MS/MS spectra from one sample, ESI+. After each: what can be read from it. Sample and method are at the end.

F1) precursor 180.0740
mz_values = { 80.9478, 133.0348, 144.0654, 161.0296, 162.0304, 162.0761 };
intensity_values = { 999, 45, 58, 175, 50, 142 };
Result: Unassigned. Eluted at 0.6 min.

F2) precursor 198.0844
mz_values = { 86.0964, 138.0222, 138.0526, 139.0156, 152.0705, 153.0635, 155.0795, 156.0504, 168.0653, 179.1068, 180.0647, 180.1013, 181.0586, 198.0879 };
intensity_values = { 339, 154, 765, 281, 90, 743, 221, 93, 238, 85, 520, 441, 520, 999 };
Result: Losses from the precursor: NH3 to 181.0586, HNCO to 155.0795, CH3NO to 153.0635. Eluted at 0.7 min.

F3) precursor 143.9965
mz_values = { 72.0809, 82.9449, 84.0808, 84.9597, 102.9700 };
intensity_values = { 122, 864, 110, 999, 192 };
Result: Reads as inorganic or metal-containing ion. Eluted at 0.6 min.

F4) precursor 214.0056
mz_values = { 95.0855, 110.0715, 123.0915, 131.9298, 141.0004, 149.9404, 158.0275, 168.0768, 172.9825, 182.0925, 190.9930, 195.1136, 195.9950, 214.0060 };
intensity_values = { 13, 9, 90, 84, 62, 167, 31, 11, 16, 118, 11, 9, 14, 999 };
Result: No annotation. Eluted at 0.7 min.

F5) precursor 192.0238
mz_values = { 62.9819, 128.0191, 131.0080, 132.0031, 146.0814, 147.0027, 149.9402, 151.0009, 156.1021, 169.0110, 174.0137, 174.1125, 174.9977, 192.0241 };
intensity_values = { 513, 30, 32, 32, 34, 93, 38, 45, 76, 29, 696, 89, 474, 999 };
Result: Losses from the precursor: NH3 to 174.9977, H2O to 174.0137, CH3NO to 147.0027, C5H7NO3 to 62.9819. Eluted at 0.6 min.

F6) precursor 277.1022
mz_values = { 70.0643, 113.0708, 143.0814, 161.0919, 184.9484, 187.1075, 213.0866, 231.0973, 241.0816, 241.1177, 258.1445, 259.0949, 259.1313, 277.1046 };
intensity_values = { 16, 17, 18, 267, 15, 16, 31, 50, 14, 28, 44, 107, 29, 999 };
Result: Losses from the precursor: CH2O2 to 231.0973, CH2O2 + H2O to 213.0866. Low-mass fragments fit 161.0919 C6H13N2O3+, 143.0814 C6H11N2O2+, 113.0708 C5H9N2O+. Eluted at 0.7 min.

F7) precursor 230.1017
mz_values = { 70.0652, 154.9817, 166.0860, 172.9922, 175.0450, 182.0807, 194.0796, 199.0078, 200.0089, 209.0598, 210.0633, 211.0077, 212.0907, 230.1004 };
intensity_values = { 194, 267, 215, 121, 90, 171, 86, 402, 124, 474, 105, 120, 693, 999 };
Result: Losses from the precursor: CH2O2 + H2O to 166.0860. Low-mass fragments fit 70.0652 C4H8N+. Often a marker: 70.0652 (proline immonium); isomers are possible. Eluted at 0.7 min.

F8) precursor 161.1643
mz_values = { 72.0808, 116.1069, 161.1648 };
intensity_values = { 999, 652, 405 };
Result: Losses from the precursor: C2H7N to 116.1069. Assigned ions: 116.1069 C6H14NO+, 72.0808 C4H10N+. Tentatively 2-[2-(dimethylamino)ethoxy]-N,N-dimethylethanamine, CN(C)CCOCCN(C)C (C8H20N2O, [M+H]+). Likely class: Organonitrogen compounds. Eluted at 0.6 min.
Candidates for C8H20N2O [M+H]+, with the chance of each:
  2-[2-(dimethylamino)ethoxy]-N,N-dimethylethanamine, CN(C)CCOCCN(C)C, p=0.67
  something else, p=0.33

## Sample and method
Source: Ovis aries
MS platform: Q Exactive
This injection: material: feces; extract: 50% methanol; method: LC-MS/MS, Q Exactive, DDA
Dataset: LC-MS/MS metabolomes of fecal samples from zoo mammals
Tags: Feces
MassIVE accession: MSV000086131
